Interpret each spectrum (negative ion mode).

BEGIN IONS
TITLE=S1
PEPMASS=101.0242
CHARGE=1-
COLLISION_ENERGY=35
51.1683 9
54.2273 10
57.0341 14 C3H5O- (CO2 lost)
57.5229 9
59.0135 100 C2H3O2- (C2H2O lost)
61.7676 11
92.2618 10
92.9001 11
END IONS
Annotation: Ion formula probably C4H5O3-. Observed at 5.8 min.

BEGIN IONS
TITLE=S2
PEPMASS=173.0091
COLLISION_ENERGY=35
52.4166 13
57.5972 12
64.6186 11
73.7386 12
85.0291 100 C4H5O2- (C2O4 lost)
98.9815 13
109.6890 12
111.0081 15 C5H3O3- (CH2O3 lost)
150.7507 14
157.7874 15
END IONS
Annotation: The ion is C6H5O6-. Observed at 5.8 min.

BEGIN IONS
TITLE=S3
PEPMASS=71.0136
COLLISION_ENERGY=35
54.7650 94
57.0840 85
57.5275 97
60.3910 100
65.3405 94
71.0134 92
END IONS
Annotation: The ion is C3H3O2-. Possibly formed in the source. Some main peaks are unassigned, so the spectrum may be mixed. Observed at 5.9 min.

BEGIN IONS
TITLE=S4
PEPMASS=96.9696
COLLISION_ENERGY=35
53.1722 12
60.9928 100 CHO3- (HCl lost)
68.2625 12
70.1048 12
70.9686 13
88.9042 12
END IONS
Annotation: Ion formula probably CH2ClO3-. This scan alone may not settle the call. Observed at 5.8 min.

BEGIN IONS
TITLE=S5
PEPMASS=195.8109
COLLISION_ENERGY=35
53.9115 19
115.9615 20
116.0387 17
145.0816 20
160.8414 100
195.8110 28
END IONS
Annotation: Likely inorganic or metal-containing ion. Observed at 5.8 min.

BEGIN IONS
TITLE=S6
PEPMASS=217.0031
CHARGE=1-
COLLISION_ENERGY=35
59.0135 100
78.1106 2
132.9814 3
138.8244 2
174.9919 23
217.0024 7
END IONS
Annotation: Mass differences fit C2H2O to 174.9919. Tentative formulas, best first: C4H11O6P2-, score 0.14. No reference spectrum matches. Observed at 5.8 min.

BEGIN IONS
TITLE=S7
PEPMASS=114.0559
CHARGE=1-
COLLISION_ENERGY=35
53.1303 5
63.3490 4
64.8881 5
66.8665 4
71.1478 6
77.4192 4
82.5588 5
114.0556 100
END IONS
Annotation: Ion formula probably C5H8NO2-. This scan alone may not settle the call. Observed at 5.7 min.

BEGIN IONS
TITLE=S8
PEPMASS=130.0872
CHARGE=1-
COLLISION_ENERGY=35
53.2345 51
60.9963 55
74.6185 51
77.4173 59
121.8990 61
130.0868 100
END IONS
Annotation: Ion formula probably C6H12NO2-. This scan alone may not settle the call. Some main peaks are unassigned, so the spectrum may be mixed. Observed at 5.8 min.

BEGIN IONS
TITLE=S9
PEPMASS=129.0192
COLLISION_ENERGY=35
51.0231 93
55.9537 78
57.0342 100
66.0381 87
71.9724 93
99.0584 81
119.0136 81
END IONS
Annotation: Ion formula probably C5H5O4-. Some main peaks are unassigned, so the spectrum may be mixed. The spectrum may be mixed. Observed at 5.7 min.

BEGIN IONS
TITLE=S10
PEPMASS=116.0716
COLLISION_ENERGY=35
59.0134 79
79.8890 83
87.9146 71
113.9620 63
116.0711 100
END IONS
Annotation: The ion is C5H10NO2-. This scan alone may not settle the call. Some main peaks are unassigned, so the spectrum may be mixed. Observed at 5.8 min.

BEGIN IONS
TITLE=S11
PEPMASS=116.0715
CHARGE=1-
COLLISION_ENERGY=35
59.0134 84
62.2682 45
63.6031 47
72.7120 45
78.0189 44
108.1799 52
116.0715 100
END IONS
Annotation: The ion is C5H10NO2-. This scan alone may not settle the call. Some main peaks are unassigned, so the spectrum may be mixed. Observed at 5.7 min.

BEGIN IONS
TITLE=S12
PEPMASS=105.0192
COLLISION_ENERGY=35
53.1043 1
56.9981 1
59.0135 100 C2H3O2- (CH2O2 lost)
79.8680 1
END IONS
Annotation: The ion is C3H5O4-. This scan alone may not settle the call. Observed at 5.8 min.

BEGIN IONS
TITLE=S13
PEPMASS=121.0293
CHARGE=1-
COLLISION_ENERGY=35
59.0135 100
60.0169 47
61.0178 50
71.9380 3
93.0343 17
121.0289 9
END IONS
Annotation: Likely formula C7H6O2 ([M-H]-, ion C7H5O2-). Observed at 5.8 min.

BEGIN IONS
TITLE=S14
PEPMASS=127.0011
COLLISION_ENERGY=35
50.6788 4
59.0135 100 C2H3O2- (CHNaO2 lost)
89.6604 4
91.2501 5
91.6574 3
99.7424 4
105.1332 5
END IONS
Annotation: Likely formula C3H6O4 ([M+Na-2H]-, ion C3H4NaO4-). Another ion of the same compound would help confirm this. Observed at 5.7 min.

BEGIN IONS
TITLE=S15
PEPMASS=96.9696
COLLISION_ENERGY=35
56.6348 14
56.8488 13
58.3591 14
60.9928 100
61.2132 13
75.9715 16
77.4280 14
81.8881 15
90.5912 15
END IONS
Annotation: Ion formula probably CH2ClO3-. This scan alone may not settle the call. Some main peaks are unassigned, so the spectrum may be mixed. Observed at 5.7 min.

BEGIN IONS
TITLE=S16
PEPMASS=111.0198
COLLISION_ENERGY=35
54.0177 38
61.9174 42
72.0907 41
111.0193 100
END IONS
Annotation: Ion formula probably C4H3N2O2-. This scan alone may not settle the call. Some main peaks are unassigned, so the spectrum may be mixed. The spectrum may be mixed. Observed at 5.8 min.

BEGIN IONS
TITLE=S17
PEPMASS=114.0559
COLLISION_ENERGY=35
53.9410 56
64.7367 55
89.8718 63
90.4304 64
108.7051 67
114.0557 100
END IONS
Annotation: Ion formula probably C5H8NO2-. This scan alone may not settle the call. Some main peaks are unassigned, so the spectrum may be mixed. Observed at 5.8 min.

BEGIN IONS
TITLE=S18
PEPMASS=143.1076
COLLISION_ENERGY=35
59.0135 100 C2H3O2- (C6H12 lost)
143.1073 17 C8H15O2- precursor
END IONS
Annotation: Likely formula C8H16O2 ([M-H]-, ion C8H15O2-). This scan alone may not settle the call. Observed at 5.7 min.
Candidates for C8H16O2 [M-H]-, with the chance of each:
- Hexyl acetate, CCCCCCOC(C)=O: 0.22
- not listed: 0.78

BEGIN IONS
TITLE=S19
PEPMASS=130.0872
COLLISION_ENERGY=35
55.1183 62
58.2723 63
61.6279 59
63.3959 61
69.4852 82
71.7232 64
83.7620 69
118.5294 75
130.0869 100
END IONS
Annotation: Ion formula probably C6H12NO2-. This scan alone may not settle the call. Some main peaks are unassigned, so the spectrum may be mixed. Observed at 5.7 min.

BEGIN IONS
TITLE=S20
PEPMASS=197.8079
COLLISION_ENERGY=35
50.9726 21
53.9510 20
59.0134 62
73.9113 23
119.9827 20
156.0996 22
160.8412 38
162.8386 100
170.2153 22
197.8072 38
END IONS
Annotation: Likely inorganic or metal-containing ion. This scan alone may not settle the call. Observed at 5.8 min.

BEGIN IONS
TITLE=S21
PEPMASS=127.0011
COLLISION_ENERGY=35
59.0135 100 C2H3O2- (CHNaO2 lost)
76.0865 4
77.0218 4
79.8893 4
112.0925 4
END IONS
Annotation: Tentatively Glyceric acid, O=C(O)C(O)CO (C3H6O4, [M+Na-2H]-). Another ion of the same compound would help confirm this. Observed at 5.8 min.

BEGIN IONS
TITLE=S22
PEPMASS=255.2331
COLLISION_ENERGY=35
59.0135 63 C2H3O2- (C14H28 lost)
60.0167 3
73.9115 2
81.9374 2
96.9748 2
109.0123 2
156.9899 5
226.2114 2
241.1816 2
255.2325 100 C16H31O2- precursor
END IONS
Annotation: Likely formula C16H32O2 ([M-H]-, ion C16H31O2-). This scan alone may not settle the call. Observed at 5.7 min.
Candidates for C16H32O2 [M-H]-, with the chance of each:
- Tetradecyl acetate, CCCCCCCCCCCCCCOC(C)=O: 0.11
- tetradecan-2-yl acetate, CCCCCCCCCCCCC(C)OC(C)=O: 0.03
- not listed: 0.86

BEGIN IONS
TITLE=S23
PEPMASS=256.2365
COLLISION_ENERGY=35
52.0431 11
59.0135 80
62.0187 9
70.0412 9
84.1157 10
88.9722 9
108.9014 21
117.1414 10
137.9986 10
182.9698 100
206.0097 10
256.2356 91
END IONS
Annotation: The ion is C16H31O2-. The selected precursor is its M+1 isotope peak. The spectrum may be mixed. Observed at 5.7 min.

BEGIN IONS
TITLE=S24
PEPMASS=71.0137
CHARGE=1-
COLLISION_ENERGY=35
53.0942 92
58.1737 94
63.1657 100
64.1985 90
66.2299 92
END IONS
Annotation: The ion is C3H3O2-. Possibly formed in the source. Some main peaks are unassigned, so the spectrum may be mixed. Observed at 5.8 min.

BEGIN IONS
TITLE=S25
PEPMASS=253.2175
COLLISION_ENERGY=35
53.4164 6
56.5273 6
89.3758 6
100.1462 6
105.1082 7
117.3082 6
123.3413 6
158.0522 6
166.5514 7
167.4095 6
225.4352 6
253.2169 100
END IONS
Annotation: Ion formula probably C16H29O2-. This scan alone may not settle the call. Observed at 5.9 min.

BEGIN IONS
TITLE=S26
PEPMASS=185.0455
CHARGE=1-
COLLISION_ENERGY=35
66.8852 4
71.0255 4
79.0548 4 C6H7- (C2H2O5 lost)
97.0655 100 C6H9O- (C2O4 lost)
END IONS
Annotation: Likely formula C8H10O5 ([M-H]-, ion C8H9O5-). Observed at 5.8 min.

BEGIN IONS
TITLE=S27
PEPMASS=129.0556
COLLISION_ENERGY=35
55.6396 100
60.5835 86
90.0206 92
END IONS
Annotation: The ion is C6H9O3-. This scan alone may not settle the call. Some main peaks are unassigned, so the spectrum may be mixed. The spectrum may be mixed. Observed at 5.8 min.

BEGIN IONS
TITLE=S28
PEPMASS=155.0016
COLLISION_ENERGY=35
59.0135 100 C2H3O2- (CH4O3S lost)
76.9696 3
94.9802 1
111.0194 2
130.1512 1
END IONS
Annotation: Ion formula probably C3H7O5S-. The call may need more than this one scan. Observed at 5.8 min.
Candidates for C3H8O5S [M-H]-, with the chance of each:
- LLQ, O=S(=O)(O)CC(O)CO: 0.45
- 2,2-dihydroxypropane-1-sulfonic acid, CC(O)(O)CS(=O)(=O)O: 0.03
- not listed: 0.52

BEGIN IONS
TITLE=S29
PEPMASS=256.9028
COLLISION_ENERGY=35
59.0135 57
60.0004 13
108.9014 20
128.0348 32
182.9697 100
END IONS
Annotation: Likely inorganic or metal-containing ion. This scan alone may not settle the call. Observed at 5.7 min.

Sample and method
Sample origin: Vibrio cholerae
Mass spectrometer: Thermo Fusion Orbitrap
Study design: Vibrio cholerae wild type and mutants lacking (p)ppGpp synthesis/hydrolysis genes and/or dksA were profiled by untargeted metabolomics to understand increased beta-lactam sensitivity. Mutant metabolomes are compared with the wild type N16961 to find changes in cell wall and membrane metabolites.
Material: bacterial cells
Genotype: wild type
Method: hilic neg
Strain: N16961 background
Project: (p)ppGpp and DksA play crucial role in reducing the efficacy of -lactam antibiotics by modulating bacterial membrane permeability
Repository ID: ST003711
